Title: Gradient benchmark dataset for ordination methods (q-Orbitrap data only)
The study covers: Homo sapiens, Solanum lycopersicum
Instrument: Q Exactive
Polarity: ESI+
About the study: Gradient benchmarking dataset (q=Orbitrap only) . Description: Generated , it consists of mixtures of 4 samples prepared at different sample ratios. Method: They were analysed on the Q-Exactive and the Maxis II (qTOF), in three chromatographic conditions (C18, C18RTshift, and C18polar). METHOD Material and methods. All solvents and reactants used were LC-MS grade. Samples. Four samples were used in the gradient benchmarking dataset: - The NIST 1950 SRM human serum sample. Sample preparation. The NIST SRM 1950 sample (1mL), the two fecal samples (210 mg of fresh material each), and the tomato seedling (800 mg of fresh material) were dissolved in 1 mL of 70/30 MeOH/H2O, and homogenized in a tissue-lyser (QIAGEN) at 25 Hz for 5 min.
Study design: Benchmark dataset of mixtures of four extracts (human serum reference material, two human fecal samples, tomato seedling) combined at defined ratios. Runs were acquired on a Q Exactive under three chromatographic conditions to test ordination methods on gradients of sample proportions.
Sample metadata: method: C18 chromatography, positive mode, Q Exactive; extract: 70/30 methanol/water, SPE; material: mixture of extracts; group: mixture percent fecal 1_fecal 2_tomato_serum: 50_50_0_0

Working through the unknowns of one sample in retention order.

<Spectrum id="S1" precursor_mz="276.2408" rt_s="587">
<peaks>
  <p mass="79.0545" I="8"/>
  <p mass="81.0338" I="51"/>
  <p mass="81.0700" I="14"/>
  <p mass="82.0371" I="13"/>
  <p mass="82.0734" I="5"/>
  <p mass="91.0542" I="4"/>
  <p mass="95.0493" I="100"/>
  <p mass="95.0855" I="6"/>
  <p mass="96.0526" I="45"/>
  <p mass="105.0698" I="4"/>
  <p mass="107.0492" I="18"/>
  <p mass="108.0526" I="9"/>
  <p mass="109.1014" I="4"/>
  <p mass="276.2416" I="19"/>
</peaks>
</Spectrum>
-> The ion is C19H31O+. The selected precursor is its M+1 isotope peak. (p = 0.92)

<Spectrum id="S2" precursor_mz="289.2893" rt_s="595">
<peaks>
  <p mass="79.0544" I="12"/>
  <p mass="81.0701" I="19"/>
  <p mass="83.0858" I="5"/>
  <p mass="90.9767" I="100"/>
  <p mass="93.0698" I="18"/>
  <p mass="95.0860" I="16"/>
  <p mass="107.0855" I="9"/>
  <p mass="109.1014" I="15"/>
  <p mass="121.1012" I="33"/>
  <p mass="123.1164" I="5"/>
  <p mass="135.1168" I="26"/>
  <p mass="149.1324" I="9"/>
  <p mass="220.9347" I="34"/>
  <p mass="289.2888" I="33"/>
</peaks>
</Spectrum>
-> The ion is C21H37+. (p = 0.92).
Fragment ions: 79.0544: C6H7+ | 81.0701: C6H9+ | 83.0858: C6H11+ | 93.0698: C7H9+ (C14H28 lost) | 95.0860: C7H11+ (C14H26 lost) | 107.0855: C8H11+ (C13H26 lost) | 109.1014: C8H13+ (C13H24 lost) | 121.1012: C9H13+ (C12H24 lost) | 123.1164: C9H15+ (C12H22 lost) | 135.1168: C10H15+ (C11H22 lost) | 149.1324: C11H17+ (C10H20 lost) | 289.2888: C21H37+ precursor

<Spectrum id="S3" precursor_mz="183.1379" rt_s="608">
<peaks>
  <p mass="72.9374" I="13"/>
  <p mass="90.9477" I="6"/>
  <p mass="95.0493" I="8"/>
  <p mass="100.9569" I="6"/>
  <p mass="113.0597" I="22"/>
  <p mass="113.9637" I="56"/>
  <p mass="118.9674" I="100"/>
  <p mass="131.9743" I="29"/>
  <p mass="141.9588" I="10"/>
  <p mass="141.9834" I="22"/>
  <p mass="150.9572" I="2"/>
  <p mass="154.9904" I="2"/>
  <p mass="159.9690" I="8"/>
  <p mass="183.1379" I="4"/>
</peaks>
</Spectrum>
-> Likely formula C11H18O2 ([M+H]+, ion C11H19O2+). Some main peaks are unassigned, so the spectrum may be mixed.

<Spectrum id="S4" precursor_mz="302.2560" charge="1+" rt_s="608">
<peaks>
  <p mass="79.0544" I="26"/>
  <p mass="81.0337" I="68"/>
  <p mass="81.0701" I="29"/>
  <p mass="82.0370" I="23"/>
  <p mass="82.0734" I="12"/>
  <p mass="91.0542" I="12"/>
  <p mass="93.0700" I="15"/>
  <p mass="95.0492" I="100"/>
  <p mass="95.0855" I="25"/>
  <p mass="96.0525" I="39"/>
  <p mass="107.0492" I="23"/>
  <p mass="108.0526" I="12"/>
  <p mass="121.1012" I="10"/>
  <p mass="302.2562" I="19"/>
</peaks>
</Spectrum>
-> Fragments with one fitting formula: 121.1012 C9H13+, 95.0855 C7H11+, 95.0492 C6H7O+, 93.0700 C7H9+, 91.0542 C7H7+, 81.0701 C6H9+, 81.0337 C5H5O+, 79.0544 C6H7+.

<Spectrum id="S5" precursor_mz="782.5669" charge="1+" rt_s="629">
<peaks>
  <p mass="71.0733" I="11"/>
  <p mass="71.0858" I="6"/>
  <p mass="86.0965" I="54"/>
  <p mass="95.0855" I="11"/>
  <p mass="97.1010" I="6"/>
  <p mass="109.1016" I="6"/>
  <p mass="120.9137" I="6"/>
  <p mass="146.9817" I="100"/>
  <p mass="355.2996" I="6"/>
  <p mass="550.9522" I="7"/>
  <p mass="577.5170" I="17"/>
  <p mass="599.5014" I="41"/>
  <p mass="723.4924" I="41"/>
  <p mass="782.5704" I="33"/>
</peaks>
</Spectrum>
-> Probably PC 34:1, C42H82NO8P, as [M+Na]+. (p = 0.77).
Fragment ions: 71.0858: C5H11+ | 86.0965: C5H12N+ | 95.0855: C7H11+ | 97.1010: C7H13+ | 109.1016: C8H13+ | 146.9817: C2H5NaO4P+ | 355.2996: C25H39O+ | 577.5170: C35H70NaO4+ | 723.4924: C39H73NaO8P+ (C3H9N lost) | 782.5704: C42H82NNaO8P+ precursor

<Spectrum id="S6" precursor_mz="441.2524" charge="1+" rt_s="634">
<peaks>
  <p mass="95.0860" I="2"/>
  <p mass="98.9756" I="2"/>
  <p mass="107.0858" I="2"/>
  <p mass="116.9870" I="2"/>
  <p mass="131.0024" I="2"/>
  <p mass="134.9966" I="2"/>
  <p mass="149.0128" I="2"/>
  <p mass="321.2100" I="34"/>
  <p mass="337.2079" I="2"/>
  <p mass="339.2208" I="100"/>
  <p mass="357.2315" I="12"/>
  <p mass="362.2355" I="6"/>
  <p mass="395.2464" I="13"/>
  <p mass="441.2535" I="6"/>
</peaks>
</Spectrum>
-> Losses from the precursor: CH2O2 to 395.2464. Tentative formulas, best first: C20H43O6P2+ 0.27; C21H37N4O4S+ 0.12.

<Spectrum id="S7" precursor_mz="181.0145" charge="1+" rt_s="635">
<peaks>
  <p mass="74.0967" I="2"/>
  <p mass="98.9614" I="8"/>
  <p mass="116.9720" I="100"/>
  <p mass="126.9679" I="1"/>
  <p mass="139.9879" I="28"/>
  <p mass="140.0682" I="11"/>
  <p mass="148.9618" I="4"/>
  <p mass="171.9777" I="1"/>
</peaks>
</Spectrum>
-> Reads as inorganic or metal-containing ion. (p = 0.80)

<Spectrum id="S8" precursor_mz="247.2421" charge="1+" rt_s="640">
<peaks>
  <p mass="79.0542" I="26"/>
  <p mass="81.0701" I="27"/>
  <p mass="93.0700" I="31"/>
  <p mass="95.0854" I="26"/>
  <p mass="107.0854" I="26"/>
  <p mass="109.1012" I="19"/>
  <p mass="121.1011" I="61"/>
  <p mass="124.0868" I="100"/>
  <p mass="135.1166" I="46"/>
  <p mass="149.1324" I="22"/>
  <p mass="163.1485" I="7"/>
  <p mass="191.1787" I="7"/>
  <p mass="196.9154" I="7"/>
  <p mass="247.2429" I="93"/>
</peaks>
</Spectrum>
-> The ion is C18H31+. Possibly formed in the source. (p = 1.00).
Fragment ions: 79.0542: C6H7+ (C12H24 lost) | 81.0701: C6H9+ (C12H22 lost) | 93.0700: C7H9+ (C11H22 lost) | 95.0854: C7H11+ (C11H20 lost) | 107.0854: C8H11+ (C10H20 lost) | 109.1012: C8H13+ (C10H18 lost) | 121.1011: C9H13+ (C9H18 lost) | 135.1166: C10H15+ (C8H16 lost) | 149.1324: C11H17+ (C7H14 lost) | 163.1485: C12H19+ (C6H12 lost) | 191.1787: C14H23+ (C4H8 lost) | 247.2429: C18H31+ precursor

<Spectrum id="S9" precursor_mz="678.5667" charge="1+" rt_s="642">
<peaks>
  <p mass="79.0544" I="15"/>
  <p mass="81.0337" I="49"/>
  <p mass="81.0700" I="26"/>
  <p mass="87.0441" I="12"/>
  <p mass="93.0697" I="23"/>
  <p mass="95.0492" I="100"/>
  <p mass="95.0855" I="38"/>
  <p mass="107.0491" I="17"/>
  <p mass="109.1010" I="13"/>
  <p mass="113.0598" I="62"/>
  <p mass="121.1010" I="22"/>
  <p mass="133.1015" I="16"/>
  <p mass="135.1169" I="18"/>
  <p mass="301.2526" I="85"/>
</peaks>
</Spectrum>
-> Tentative composition C41H76NO6+. This spectrum alone may not be enough to confirm it. (p = 0.56).
Fragment ions: 79.0544: C6H7+ | 81.0337: C5H5O+ | 81.0700: C6H9+ | 87.0441: C4H7O2+ | 93.0697: C7H9+ | 95.0492: C6H7O+ | 95.0855: C7H11+ | 107.0491: C7H7O+ | 109.1010: C8H13+ | 113.0598: C6H9O2+ | 121.1010: C9H13+ | 133.1015: C10H13+ | 135.1169: C10H15+ | 301.2526: C21H33O+

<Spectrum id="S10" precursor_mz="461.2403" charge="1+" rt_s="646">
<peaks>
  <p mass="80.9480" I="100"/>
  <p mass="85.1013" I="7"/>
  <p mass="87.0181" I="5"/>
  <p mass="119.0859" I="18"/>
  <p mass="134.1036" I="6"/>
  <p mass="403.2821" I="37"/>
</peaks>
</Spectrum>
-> Fragments with one fitting formula: 119.0859 C9H11+, 85.1013 C6H13+.

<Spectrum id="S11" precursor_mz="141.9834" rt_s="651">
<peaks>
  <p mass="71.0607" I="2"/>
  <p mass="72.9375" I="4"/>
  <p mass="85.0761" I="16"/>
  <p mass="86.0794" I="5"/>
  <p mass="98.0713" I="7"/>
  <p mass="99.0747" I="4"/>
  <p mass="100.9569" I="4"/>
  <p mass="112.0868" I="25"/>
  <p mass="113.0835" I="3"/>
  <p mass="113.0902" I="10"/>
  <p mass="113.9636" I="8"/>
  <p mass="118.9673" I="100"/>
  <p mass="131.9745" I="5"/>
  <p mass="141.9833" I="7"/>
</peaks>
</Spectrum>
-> Reads as inorganic or metal-containing ion. (p = 0.80)

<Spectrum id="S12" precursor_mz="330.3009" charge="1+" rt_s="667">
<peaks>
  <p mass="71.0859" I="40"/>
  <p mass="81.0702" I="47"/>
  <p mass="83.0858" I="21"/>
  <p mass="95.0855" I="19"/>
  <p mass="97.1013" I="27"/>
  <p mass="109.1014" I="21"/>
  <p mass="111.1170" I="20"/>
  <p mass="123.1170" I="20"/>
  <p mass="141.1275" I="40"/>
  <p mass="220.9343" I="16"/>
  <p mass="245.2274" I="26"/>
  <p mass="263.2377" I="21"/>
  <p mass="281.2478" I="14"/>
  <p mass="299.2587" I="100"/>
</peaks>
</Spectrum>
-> Likely formula C19H36O3 ([M+NH4]+, ion C19H40NO3+). (p = 0.85).
Fragment ions: 71.0859: C5H11+ | 81.0702: C6H9+ | 83.0858: C6H11+ | 95.0855: C7H11+ | 97.1013: C7H13+ | 109.1014: C8H13+ | 111.1170: C8H15+ | 123.1170: C9H15+ | 141.1275: C9H17O+ (C10H23NO2 lost) | 245.2274: C18H29+ (CH11NO3 lost) | 263.2377: C18H31O+ (CH9NO2 lost) | 281.2478: C18H33O2+ (CH7NO lost) | 299.2587: C18H35O3+ (CH5N lost)

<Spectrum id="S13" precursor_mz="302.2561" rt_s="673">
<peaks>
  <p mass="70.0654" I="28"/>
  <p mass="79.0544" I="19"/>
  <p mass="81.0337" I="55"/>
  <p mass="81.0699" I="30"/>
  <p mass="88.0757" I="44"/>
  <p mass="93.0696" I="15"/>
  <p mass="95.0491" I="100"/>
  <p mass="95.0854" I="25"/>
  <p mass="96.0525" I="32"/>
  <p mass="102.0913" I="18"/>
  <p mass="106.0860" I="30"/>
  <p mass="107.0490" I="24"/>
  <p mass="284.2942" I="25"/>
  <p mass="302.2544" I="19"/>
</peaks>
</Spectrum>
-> Fragments with one fitting formula: 102.0913 C5H12NO+, 95.0854 C7H11+, 95.0491 C6H7O+, 93.0696 C7H9+, 88.0757 C4H10NO+, 81.0699 C6H9+, 81.0337 C5H5O+, 79.0544 C6H7+, 70.0654 C4H8N+. Possible markers: 70.0654 (proline immonium).

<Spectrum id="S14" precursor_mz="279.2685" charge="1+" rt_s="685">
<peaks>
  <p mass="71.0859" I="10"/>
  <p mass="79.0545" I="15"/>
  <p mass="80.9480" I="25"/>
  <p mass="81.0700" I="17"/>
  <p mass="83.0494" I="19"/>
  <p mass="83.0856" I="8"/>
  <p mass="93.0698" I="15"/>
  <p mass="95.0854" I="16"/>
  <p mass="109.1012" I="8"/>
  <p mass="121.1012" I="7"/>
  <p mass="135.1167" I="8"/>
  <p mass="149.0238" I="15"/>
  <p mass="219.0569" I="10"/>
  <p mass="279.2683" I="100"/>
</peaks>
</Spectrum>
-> The ion is C19H35O+. (p = 1.00).
Fragment ions: 71.0859: C5H11+ | 79.0545: C6H7+ | 81.0700: C6H9+ (C13H26O lost) | 83.0494: C5H7O+ (C14H28 lost) | 83.0856: C6H11+ (C13H24O lost) | 93.0698: C7H9+ (C12H26O lost) | 95.0854: C7H11+ (C12H24O lost) | 109.1012: C8H13+ (C11H22O lost) | 121.1012: C9H13+ (C10H22O lost) | 135.1167: C10H15+ (C9H20O lost) | 279.2683: C19H35O+ precursor

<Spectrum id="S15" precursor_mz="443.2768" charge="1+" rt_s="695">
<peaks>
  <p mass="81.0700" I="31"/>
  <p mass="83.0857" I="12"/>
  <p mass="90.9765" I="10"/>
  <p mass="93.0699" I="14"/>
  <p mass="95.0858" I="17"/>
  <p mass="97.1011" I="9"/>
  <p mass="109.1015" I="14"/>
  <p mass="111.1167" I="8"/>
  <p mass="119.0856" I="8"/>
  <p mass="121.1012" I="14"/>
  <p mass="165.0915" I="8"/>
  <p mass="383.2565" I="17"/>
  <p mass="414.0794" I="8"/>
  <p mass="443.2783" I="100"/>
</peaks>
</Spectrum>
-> Likely formula C25H40O5 ([M+Na]+, ion C25H40NaO5+). This scan alone may not settle the call. (p = 0.90).
Fragment ions: 81.0700: C6H9+ | 83.0857: C6H11+ | 93.0699: C7H9+ | 95.0858: C7H11+ | 97.1011: C7H13+ | 109.1015: C8H13+ | 111.1167: C8H15+ | 119.0856: C9H11+ | 121.1012: C9H13+ | 165.0915: C10H13O2+ | 383.2565: C23H36NaO3+ (C2H4O2 lost) | 443.2783: C25H40NaO5+ precursor

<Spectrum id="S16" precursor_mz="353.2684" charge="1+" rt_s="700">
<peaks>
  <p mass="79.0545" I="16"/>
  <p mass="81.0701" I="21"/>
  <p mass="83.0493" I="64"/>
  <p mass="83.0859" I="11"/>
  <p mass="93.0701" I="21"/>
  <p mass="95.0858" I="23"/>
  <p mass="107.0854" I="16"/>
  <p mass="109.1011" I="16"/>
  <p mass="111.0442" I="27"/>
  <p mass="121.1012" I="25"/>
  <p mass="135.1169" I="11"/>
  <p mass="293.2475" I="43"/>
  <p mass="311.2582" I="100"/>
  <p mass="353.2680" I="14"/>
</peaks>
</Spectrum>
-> Likely formula C21H36O4 ([M+H]+, ion C21H37O4+). (p = 0.71).
Fragment ions: 79.0545: C6H7+ | 81.0701: C6H9+ | 83.0493: C5H7O+ | 83.0859: C6H11+ | 93.0701: C7H9+ | 95.0858: C7H11+ | 107.0854: C8H11+ | 109.1011: C8H13+ | 111.0442: C6H7O2+ | 121.1012: C9H13+ | 135.1169: C10H15+ | 293.2475: C19H33O2+ (C2H4O2 lost) | 311.2582: C19H35O3+ (C2H2O lost) | 353.2680: C21H37O4+ precursor

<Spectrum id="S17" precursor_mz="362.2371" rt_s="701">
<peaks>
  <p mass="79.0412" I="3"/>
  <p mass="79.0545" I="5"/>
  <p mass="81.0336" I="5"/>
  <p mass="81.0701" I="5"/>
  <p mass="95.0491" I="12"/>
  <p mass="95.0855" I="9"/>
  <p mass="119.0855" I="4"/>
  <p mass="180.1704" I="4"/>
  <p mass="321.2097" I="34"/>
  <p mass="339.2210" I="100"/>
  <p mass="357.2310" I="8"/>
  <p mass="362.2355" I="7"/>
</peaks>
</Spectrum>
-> Fragments with one fitting formula: 95.0855 C7H11+, 95.0491 C6H7O+, 81.0336 C5H5O+.

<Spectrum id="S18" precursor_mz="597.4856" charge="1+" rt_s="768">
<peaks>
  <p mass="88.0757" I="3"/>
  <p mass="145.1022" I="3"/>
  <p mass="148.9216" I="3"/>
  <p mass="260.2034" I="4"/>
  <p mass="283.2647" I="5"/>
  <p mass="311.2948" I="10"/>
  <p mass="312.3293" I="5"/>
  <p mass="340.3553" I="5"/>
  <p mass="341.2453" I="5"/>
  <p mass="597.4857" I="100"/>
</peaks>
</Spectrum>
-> The ion is C37H66NaO4+. Another ion of the same compound would help confirm this.

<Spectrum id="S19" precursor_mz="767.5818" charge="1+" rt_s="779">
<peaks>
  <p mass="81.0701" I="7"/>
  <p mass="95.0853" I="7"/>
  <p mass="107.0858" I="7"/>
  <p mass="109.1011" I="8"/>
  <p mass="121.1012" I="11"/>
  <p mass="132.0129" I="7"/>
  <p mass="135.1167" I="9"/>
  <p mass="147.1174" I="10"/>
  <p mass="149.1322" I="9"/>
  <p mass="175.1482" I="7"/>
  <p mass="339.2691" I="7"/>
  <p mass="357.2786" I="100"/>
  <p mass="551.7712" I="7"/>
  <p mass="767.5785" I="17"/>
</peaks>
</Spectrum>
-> [M+H]+ of C48H78O7; a weak lead is CC(CCC(=O)OC1CCC2(C)C(CCC3C2CC(O)C2(C)C(C(C)CCC(=O)O)CCC32)C1)C1CCC2C3CCC4CC(O)CCC4(C)C3CC(O)C12C or something close to it. Class: Steroids and steroid derivatives. (p = 0.50).
Fragment ions: 81.0701: C6H9+ | 95.0853: C7H11+ | 107.0858: C8H11+ | 109.1011: C8H13+ | 121.1012: C9H13+ | 135.1167: C10H15+ | 147.1174: C11H15+ | 149.1322: C11H17+ | 175.1482: C13H19+ | 339.2691: C24H35O+ | 357.2786: C24H37O2+ | 767.5785: C48H79O7+ precursor

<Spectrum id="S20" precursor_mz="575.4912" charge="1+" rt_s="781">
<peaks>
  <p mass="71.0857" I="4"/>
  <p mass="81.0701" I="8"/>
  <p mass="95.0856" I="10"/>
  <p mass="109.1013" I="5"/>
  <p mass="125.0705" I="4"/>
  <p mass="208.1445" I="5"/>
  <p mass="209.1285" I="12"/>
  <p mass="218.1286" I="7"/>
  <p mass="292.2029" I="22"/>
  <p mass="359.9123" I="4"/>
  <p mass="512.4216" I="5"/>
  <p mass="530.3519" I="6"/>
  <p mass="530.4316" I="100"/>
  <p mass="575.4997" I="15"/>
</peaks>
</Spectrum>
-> Losses from the precursor: C2H7N to 530.4316. Fragments with one fitting formula: 95.0856 C7H11+, 81.0701 C6H9+.

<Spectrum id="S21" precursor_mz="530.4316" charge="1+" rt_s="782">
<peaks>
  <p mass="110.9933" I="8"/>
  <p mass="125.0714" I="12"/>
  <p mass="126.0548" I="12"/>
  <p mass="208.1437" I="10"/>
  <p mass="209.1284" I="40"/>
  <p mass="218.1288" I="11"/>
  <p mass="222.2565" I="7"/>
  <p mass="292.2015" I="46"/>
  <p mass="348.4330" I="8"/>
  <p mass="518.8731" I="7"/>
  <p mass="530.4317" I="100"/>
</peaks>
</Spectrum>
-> Tentative composition C32H56N3O3+. Another ion of the same compound would help confirm this. (p = 0.80).
Fragment ions: 125.0714: C6H9N2O+ | 126.0548: C6H8NO2+ | 208.1437: C11H18N3O+ | 209.1284: C11H17N2O2+ | 218.1288: C12H16N3O+ | 292.2015: C16H26N3O2+ | 530.4317: C32H56N3O3+ precursor

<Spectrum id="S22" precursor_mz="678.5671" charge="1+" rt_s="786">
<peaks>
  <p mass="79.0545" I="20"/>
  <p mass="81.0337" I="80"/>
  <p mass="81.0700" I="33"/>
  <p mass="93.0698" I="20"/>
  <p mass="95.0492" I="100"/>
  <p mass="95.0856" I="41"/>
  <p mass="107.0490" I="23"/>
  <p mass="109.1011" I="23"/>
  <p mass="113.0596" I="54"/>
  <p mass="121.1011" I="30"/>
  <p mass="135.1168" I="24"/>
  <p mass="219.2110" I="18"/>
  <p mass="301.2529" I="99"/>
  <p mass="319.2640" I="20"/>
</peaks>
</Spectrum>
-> Tentative composition C41H76NO6+. This spectrum alone may not be enough to confirm it. (p = 0.60).
Fragment ions: 79.0545: C6H7+ | 81.0337: C5H5O+ | 81.0700: C6H9+ | 93.0698: C7H9+ | 95.0492: C6H7O+ | 95.0856: C7H11+ | 107.0490: C7H7O+ | 109.1011: C8H13+ | 113.0596: C6H9O2+ | 121.1011: C9H13+ | 135.1168: C10H15+ | 219.2110: C16H27+ | 301.2529: C21H33O+ | 319.2640: C21H35O2+

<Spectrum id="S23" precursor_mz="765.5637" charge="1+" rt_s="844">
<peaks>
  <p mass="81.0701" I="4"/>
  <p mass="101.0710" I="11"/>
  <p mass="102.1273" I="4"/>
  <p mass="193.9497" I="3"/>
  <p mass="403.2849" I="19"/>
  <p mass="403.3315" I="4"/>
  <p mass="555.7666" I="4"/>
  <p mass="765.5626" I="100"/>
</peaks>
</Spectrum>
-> Fragments with one fitting formula: 102.1273 C6H16N+, 101.0710 C4H9N2O+, 81.0701 C6H9+.

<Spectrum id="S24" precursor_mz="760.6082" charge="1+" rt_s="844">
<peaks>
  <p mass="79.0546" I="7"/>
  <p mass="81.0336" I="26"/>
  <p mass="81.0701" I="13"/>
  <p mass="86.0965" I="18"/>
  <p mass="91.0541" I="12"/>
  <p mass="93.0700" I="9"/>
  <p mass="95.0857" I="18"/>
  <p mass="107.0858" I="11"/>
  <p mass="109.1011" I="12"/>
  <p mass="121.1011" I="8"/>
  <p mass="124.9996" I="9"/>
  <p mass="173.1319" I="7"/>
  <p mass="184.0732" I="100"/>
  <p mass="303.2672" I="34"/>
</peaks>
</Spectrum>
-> Fragments with one fitting formula: 121.1011 C9H13+, 109.1011 C8H13+, 107.0858 C8H11+, 95.0857 C7H11+, 93.0700 C7H9+, 91.0541 C7H7+, 86.0965 C5H12N+, 81.0701 C6H9+, 81.0336 C5H5O+, 79.0546 C6H7+.

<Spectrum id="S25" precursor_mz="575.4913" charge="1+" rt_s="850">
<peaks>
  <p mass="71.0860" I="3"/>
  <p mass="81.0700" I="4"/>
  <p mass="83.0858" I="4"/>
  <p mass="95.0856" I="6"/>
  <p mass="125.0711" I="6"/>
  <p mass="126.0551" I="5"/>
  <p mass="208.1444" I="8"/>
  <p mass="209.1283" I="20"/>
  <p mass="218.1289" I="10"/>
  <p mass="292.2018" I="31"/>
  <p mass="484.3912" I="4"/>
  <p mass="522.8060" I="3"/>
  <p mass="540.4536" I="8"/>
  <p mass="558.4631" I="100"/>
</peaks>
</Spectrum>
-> Likely formula C34H59N3O3 ([M+NH4]+, ion C34H63N4O3+). (p = 0.90).
Possible structures for C34H59N3O3 [M+NH4]+ (probability): CCCCCCCCCCCCCCCCCC(=O)Nc1cc(NC(=O)C(C)(C)C)cc(NC(=O)C(C)(C)C)c1 (in silico): 17% | something else: 83%
Fragment ions: 81.0700: C6H9+ | 95.0856: C7H11+ | 125.0711: C6H9N2O+ | 126.0551: C6H8NO2+ | 208.1444: C11H18N3O+ | 209.1283: C11H17N2O2+ | 218.1289: C12H16N3O+ | 292.2018: C16H26N3O2+ | 540.4536: C34H58N3O2+ (H2O + NH3 lost) | 558.4631: C34H60N3O3+ (NH3 lost)

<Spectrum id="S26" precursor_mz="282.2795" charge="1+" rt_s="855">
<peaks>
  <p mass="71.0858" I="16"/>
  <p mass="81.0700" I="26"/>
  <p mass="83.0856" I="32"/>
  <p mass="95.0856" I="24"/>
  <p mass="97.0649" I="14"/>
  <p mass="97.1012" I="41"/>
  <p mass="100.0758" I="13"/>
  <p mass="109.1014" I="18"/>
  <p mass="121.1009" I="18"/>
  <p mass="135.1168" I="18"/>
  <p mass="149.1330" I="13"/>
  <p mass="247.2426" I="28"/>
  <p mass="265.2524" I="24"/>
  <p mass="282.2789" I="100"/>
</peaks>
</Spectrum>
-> Tentatively the lipid FA 18:1 amide (C18H35NO, [M+H]+). (p = 0.51).
Fragment ions: 71.0858: C5H11+ | 81.0700: C6H9+ | 83.0856: C6H11+ (C12H25NO lost) | 95.0856: C7H11+ (C11H25NO lost) | 97.0649: C6H9O+ (C12H27N lost) | 97.1012: C7H13+ (C11H23NO lost) | 100.0758: C5H10NO+ (C13H26 lost) | 109.1014: C8H13+ (C10H23NO lost) | 121.1009: C9H13+ (C9H23NO lost) | 135.1168: C10H15+ (C8H21NO lost) | 149.1330: C11H17+ (C7H19NO lost) | 247.2426: C18H31+ (H2O + NH3 lost) | 265.2524: C18H33O+ (NH3 lost) | 282.2789: C18H36NO+ precursor

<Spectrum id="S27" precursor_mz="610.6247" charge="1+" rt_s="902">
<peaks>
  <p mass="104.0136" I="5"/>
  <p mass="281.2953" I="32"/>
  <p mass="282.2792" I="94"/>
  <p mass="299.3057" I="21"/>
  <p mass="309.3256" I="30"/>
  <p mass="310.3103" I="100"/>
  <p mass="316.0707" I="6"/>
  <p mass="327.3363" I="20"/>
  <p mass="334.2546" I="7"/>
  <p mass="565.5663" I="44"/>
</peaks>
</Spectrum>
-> Losses from the precursor: C2H7N to 565.5663. Tentative formulas, best first: C38H80N3O2+ 0.82. Top candidate: [M+H]+ of C38H79N3O2. If C38H80N3O2+: assigned ions: 565.5663 C36H73N2O2+, 327.3363 C20H43N2O+, 310.3103 C20H40NO+, 309.3256 C20H41N2+, 299.3057 C18H39N2O+, 282.2792 C18H36NO+, 281.2953 C18H37N2+.

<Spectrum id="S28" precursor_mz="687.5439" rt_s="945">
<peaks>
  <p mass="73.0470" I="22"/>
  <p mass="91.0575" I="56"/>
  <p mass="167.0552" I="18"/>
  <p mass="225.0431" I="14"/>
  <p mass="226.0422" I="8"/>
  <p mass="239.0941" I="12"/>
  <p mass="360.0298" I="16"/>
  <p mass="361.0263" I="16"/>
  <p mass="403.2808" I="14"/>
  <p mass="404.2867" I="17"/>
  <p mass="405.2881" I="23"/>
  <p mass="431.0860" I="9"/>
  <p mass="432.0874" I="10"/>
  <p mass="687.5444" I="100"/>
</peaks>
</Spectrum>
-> No annotation.

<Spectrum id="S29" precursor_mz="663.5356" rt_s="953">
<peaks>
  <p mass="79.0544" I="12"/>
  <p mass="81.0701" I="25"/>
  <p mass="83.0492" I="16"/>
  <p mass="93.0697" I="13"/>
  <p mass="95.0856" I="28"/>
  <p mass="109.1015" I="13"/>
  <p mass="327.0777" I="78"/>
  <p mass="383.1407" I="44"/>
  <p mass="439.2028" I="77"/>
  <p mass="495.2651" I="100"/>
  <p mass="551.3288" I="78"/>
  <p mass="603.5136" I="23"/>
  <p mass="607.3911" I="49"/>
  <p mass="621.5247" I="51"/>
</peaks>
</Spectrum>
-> Tentative composition C44H71O4+. Some main peaks are unassigned, so the spectrum may be mixed.

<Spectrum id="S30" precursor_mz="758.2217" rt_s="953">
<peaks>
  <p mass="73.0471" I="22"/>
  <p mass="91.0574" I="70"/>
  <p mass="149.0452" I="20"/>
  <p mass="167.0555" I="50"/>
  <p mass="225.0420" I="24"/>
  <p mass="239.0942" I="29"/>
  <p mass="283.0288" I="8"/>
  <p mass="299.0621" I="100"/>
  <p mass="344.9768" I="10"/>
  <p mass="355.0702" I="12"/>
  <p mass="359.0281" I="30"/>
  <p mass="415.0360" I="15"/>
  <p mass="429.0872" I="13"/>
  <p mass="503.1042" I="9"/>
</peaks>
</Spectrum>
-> Reads as siloxane background ion. (p = 0.95)

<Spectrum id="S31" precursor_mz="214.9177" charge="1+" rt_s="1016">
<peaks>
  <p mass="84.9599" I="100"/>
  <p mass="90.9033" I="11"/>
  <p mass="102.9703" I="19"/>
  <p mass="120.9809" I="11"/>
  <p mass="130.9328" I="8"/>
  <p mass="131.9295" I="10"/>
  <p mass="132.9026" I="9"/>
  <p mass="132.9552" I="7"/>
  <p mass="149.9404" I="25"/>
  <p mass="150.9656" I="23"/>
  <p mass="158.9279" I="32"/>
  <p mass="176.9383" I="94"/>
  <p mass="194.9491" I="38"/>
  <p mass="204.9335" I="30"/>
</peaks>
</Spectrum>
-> Reads as inorganic or metal-containing ion. (p = 0.80)
